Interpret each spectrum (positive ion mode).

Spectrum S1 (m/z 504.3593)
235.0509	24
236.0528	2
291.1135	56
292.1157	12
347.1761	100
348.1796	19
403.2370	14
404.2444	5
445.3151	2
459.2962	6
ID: Tentatively bis(2,4-ditert-butylphenyl) ethyl phosphite, CCOP(Oc1ccc(C(C)(C)C)cc1C(C)(C)C)Oc1ccc(C(C)(C)C)cc1C(C)(C)C (C30H47O3P, [M+NH4]+). A better scan would help confirm this. tR 511 s.
Peaks: 347.1761 = C20H28O3P+ | 291.1135 = C16H20O3P+
Possible structures for C30H47O3P [M+NH4]+ (probability): bis(2,4-ditert-butylphenyl) ethyl phosphite, CCOP(Oc1ccc(C(C)(C)C)cc1C(C)(C)C)Oc1ccc(C(C)(C)C)cc1C(C)(C)C (0.58) | other (0.42)

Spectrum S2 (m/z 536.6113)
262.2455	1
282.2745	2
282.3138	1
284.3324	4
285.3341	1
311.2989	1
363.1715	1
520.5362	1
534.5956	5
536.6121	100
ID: Composition C37H78N+; not identified further. A better scan would help confirm this. tR 493 s.

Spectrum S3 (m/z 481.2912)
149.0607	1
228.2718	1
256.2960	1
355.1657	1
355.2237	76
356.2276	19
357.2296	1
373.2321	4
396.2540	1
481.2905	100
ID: C28H42NaO5+; most likely C28H42O5 as [M+Na]+. No structure assigned. tR 440 s.
Peaks: 481.2905 = C28H42NaO5+ precursor | 355.2237 = C21H32NaO3+
Possible structures for C28H42O5 [M+Na]+ (probability): Chaxine B, CC(C)C(C)C=CC(C)C1CCC2C(=CC(=O)OC3(C)CCC(O)CC3=O)C(=O)CCC21C (0.30) | CC(C)C(C)C=CC(C)C1CCC2C(=CC(=O)OC3CCC(C)(O)C(=O)C3)C(=O)CCC21C (0.05) | other (0.65)

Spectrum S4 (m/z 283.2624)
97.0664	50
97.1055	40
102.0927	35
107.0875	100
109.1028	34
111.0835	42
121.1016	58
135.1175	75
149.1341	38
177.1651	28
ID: Composition C18H35O2+; not identified further. Much of the strong signal is not assigned to this ion. tR 467 s.

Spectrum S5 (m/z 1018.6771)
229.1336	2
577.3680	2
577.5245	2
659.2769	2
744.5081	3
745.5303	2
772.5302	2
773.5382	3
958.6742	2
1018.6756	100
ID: Likely Surfactin C, CC(C)CCCCCCCCCC1CC(O)=NC(CCC(=O)O)C(O)=NC(CC(C)C)C(O)=NC(CC(C)C)C(O)=NC(C(C)C)C(O)=NC(CC(=O)O)C(O)=NC(CC(C)C)C(O)=NC(CC(C)C)C(=O)O1 or a close isomer (C53H93N7O13, [M+H-H2O]+). A better scan would help confirm this. tR 452 s.
Peaks: 1018.6756 = C53H92N7O12+ precursor | 958.6742 = C52H90N6O10+• | 229.1336 = C14H17N2O+
Possible structures for C53H93N7O13 [M+H-H2O]+ (probability): Surfactin C, CC(C)CCCCCCCCCC1CC(O)=NC(CCC(=O)O)C(O)=NC(CC(C)C)C(O)=NC(CC(C)C)C(O)=NC(C(C)C)C(O)=NC(CC(=O)O)C(O)=NC(CC(C)C)C(O)=NC(CC(C)C)C(=O)O1 (0.20) | other (0.80)

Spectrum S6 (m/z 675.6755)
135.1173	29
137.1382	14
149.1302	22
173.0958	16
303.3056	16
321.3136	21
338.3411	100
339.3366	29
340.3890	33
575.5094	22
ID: Composition C44H87N2O2+; not identified further. A better scan would help confirm this. tR 507 s.
Peaks: 339.3366 = C21H43N2O+ | 338.3411 = C22H44NO+ | 303.3056 = C22H39+ | 173.0958 = C12H13O+ | 135.1173 = C10H15+

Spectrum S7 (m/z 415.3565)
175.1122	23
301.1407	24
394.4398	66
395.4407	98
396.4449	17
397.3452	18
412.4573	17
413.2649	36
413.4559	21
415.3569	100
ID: C28H47O2+; most likely C28H46O2 as [M+H]+. No structure assigned. Much of the strong signal is not assigned to this ion. tR 503 s.

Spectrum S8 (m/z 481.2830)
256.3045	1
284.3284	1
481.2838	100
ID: Composition C28H43NaO3P+; not identified further. Another ion of the same compound would help confirm this. tR 510 s.

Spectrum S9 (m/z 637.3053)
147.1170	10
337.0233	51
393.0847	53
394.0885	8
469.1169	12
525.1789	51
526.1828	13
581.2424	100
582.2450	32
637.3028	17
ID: Best ion formula, uncertain: C33H51O8P2+. tR 453 s.
Peaks: 637.3028 = C33H51O8P2+ precursor | 581.2424 = C29H43O8P2+ | 525.1789 = C25H35O8P2+ | 469.1169 = C21H27O8P2+ | 393.0847 = C15H23O8P2+ | 337.0233 = C11H15O8P2+ | 147.1170 = C11H15+
Possible structures for C33H50O8P2 [M+H]+ (probability): CC(C)(C)c1ccc(OP2(=O)OCC3(CO2)COP(=O)(Oc2ccc(C(C)(C)C)cc2C(C)(C)C)OC3)c(C(C)(C)C)c1 (0.47) | other (0.53)

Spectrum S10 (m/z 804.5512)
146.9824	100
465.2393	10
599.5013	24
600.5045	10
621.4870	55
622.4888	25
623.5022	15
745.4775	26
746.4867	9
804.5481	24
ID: Tentatively the lipid PC 36:4 (C44H80NO8P, [M+Na]+). tR 494 s.
Peaks: 804.5481 = C44H80NNaO8P+ precursor | 745.4775 = C41H71NaO8P+ | 146.9824 = C2H5NaO4P+

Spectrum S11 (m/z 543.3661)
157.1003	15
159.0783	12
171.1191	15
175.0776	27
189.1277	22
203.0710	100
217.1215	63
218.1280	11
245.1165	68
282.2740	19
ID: No formula scored well. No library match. tR 473 s.

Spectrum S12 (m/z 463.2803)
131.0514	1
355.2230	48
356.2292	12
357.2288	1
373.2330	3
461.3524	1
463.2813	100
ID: C28H40NaO4+; most likely C28H40O4 as [M+Na]+. No structure assigned. tR 464 s.
Peaks: 463.2813 = C28H40NaO4+ precursor | 355.2230 = C21H32NaO3+
Possible structures for C28H40O4 [M+Na]+ (probability): Jiangxienone, CC(C)C(C)C=CC(C)C1CCC2C(=CC(=O)OC3(C)CCC=CC3=O)C(=O)CCC21C (0.48) | other (0.52)

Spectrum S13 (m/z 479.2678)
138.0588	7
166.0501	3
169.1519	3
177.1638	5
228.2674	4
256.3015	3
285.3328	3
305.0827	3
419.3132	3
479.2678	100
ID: Best ion formula, uncertain: C28H41NaO3P+. Another ion of the same compound would help confirm this. tR 482 s.

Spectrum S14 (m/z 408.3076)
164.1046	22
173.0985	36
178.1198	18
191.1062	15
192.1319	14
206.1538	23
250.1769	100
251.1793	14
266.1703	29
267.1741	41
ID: Best ion formula, uncertain: C22H43NNaO4+. A better scan would help confirm this. tR 458 s.
Peaks: 250.1769 = C13H25NNaO2+ | 206.1538 = C13H20NO+ | 191.1062 = C12H15O2+ | 178.1198 = C9H17NNaO+ | 164.1046 = C8H15NNaO+

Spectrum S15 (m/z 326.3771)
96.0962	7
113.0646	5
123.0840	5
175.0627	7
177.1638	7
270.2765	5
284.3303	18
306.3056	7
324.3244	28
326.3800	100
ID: Composition C22H48N+; not identified further. A better scan would help confirm this. tR 497 s.

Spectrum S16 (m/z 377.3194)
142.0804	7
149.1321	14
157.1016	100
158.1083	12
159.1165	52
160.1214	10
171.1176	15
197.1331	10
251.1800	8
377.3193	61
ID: Best ion formula, uncertain: C28H41+. tR 489 s.
Peaks: 377.3193 = C28H41+ precursor | 251.1800 = C19H23+ | 197.1331 = C15H17+ | 171.1176 = C13H15+ | 159.1165 = C12H15+ | 158.1083 = C12H14+• | 157.1016 = C12H13+ | 149.1321 = C11H17+

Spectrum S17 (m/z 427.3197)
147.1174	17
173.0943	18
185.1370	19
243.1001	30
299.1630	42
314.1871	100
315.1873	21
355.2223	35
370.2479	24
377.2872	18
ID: Best ion formula, uncertain: C28H43O3+. tR 474 s.

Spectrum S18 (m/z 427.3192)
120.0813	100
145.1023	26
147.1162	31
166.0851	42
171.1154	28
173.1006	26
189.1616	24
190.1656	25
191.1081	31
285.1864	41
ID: Fragments with one fitting formula: 145.1023 C11H13+, 120.0813 C8H10N+. No formula scored well. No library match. tR 443 s.

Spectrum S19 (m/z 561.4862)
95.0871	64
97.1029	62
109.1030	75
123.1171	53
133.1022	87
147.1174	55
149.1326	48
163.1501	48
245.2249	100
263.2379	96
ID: Composition C36H65O4+; not identified further. tR 445 s.
Peaks: 263.2379 = C18H31O+ | 149.1326 = C11H17+ | 147.1174 = C11H15+ | 133.1022 = C10H13+ | 123.1171 = C9H15+

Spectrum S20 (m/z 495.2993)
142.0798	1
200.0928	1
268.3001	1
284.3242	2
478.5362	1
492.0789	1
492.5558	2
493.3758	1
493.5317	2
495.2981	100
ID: Composition C29H45NaO3P+; not identified further. Another ion of the same compound would help confirm this. tR 508 s.

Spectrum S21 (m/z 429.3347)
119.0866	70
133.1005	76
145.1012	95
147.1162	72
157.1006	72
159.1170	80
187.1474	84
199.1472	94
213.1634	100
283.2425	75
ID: C28H45O3+; most likely C28H44O3 as [M+H]+. No structure assigned. tR 449 s.
Peaks: 283.2425 = C21H31+ | 213.1634 = C16H21+ | 159.1170 = C12H15+ | 157.1006 = C12H13+ | 147.1162 = C11H15+ | 145.1012 = C11H13+ | 133.1005 = C10H13+ | 119.0866 = C9H11+

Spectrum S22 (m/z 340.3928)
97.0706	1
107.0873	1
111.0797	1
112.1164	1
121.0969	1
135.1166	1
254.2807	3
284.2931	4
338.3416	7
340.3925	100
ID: Fragments with one fitting formula: 135.1166 C10H15+, 121.0969 C4H13N2O2+. No formula scored well. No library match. tR 513 s.

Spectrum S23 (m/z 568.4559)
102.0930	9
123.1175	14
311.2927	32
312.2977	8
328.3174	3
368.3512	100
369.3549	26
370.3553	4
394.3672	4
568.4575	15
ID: C33H62NO6+; most likely C33H61NO6 as [M+H]+. No structure assigned. A better scan would help confirm this. tR 440 s.
Peaks: 568.4575 = C33H62NO6+ precursor | 394.3672 = C25H48NO2+ | 368.3512 = C23H46NO2+ | 123.1175 = C9H15+
Possible structures for C33H61NO6 [M+H]+ (probability): CCCCCCCCCCCCCCCCCC(=O)OCCN1C(C)(C)CC(OC(=O)CCC(=O)O)CC1(C)C (in silico) (0.18) | other (0.82)

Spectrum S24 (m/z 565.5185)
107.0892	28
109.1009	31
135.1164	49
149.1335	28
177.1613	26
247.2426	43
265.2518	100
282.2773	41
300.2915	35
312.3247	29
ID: Composition C36H69O4+; not identified further. A better scan would help confirm this. tR 469 s.
Peaks: 265.2518 = C18H33O+ | 247.2426 = C18H31+ | 149.1335 = C11H17+ | 135.1164 = C10H15+ | 109.1009 = C8H13+

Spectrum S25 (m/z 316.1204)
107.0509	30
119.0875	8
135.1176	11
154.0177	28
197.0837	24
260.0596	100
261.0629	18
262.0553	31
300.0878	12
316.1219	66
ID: [M+H]+ of C17H18ClN3O, probably Bumetrizole, Cc1cc(-n2nc3ccc(Cl)cc3n2)c(O)c(C(C)(C)C)c1. Class: Azoles. tR 493 s.
Peaks: 316.1219 = C17H19ClN3O+ precursor | 260.0596 = C13H11ClN3O+ | 197.0837 = C10H14ClN2+ | 154.0177 = C6H5ClN3+ | 135.1176 = C10H15+
Possible structures for C17H18ClN3O [M+H]+ (probability): Bumetrizole, Cc1cc(-n2nc3ccc(Cl)cc3n2)c(O)c(C(C)(C)C)c1 (0.89) | other (0.11)

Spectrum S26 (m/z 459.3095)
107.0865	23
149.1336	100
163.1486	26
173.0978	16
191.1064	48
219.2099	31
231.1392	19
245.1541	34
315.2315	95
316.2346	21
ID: C28H43O5+; most likely C28H42O5 as [M+H]+. No structure assigned. tR 437 s.
Peaks: 315.2315 = C21H31O2+ | 245.1541 = C16H21O2+ | 231.1392 = C15H19O2+ | 219.2099 = C16H27+ | 191.1064 = C12H15O2+ | 163.1486 = C12H19+ | 149.1336 = C11H17+ | 107.0865 = C8H11+
Possible structures for C28H42O5 [M+H]+ (probability): Chaxine B, CC(C)C(C)C=CC(C)C1CCC2C(=CC(=O)OC3(C)CCC(O)CC3=O)C(=O)CCC21C (0.19) | other (0.81)

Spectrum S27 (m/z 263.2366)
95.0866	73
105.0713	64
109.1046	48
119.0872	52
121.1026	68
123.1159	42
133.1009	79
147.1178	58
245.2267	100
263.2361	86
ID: Composition C18H31O+; not identified further. A better scan would help confirm this. tR 444 s.

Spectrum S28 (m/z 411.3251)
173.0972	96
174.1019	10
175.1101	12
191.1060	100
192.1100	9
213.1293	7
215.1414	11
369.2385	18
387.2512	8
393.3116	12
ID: Composition C28H43O2+; not identified further. A better scan would help confirm this. tR 467 s.
Peaks: 191.1060 = C12H15O2+ | 173.0972 = C12H13O+
Possible structures (probability): Ergosterol peroxide, CC(C)C(C)C=CC(C)C1CCC2C1(C)CCC1C23C=CC2(CC(O)CCC12C)OO3 as [M+H-H2O]+ (0.30) | (6alpha,22E)-6-Hydroxy-4,7,22-ergostatrien-3-one, CC(C)C(C)C=CC(C)C1CCC2C3=CC(O)C4=CC(=O)CCC4(C)C3CCC21C as [M+H]+ (0.08) | cyathisterone, CC(C)C(C)C=CC(C)C1CCC2C3=CC(=O)C4CC(=O)CCC4(C)C3CCC21C as [M+H]+ (0.05) | other (0.57)

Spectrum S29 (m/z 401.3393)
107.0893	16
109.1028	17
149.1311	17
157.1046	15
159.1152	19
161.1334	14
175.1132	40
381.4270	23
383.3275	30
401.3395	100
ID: Best ion formula, uncertain: C27H45O2+. tR 492 s.

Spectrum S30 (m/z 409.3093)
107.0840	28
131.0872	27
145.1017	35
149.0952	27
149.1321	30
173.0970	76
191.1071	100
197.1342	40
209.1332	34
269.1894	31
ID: Best ion formula, uncertain: C28H41O2+. tR 478 s.

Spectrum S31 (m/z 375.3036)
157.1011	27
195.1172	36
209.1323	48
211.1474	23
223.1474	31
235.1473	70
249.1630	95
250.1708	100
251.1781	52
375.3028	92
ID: Best ion formula, uncertain: C28H39+. Another ion of the same compound would help confirm this. tR 478 s.
Peaks: 375.3028 = C28H39+ precursor | 250.1708 = C19H22+• | 249.1630 = C19H21+ | 235.1473 = C18H19+ | 223.1474 = C17H19+ | 211.1474 = C16H19+ | 209.1323 = C16H17+ | 195.1172 = C15H15+ | 157.1011 = C12H13+

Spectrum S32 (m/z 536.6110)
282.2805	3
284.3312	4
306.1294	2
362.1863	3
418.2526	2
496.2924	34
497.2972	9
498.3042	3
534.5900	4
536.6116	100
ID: Best ion formula, uncertain: C37H78N+. tR 470 s.

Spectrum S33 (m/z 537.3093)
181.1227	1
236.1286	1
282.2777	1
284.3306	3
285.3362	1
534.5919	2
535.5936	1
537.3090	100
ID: Best ion formula, uncertain: C31H47NaO4P+. Another ion of the same compound would help confirm this. tR 495 s.

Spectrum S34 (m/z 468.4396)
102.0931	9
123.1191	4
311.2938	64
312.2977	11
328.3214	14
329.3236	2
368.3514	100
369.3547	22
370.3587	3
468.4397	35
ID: Tentatively CCCCCCCCCCCCCCCCCC(=O)OCCN1C(C)(C)CC(O)CC1(C)C or a related isomer (C29H57NO3, [M+H]+). tR 434 s.
Peaks: 468.4397 = C29H58NO3+ precursor | 368.3514 = C23H46NO2+ | 328.3214 = C20H42NO2+ | 311.2938 = C20H39O2+
Possible structures for C29H57NO3 [M+H]+ (probability): CCCCCCCCCCCCCCCCCC(=O)OCCN1C(C)(C)CC(O)CC1(C)C (0.63) | other (0.37)

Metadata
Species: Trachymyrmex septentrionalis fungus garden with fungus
Acquired on: maXis
Method: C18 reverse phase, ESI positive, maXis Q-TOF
Strain: JKS1884
Material: fungus garden
Extract: dichloromethane-methanol 2:1
Study: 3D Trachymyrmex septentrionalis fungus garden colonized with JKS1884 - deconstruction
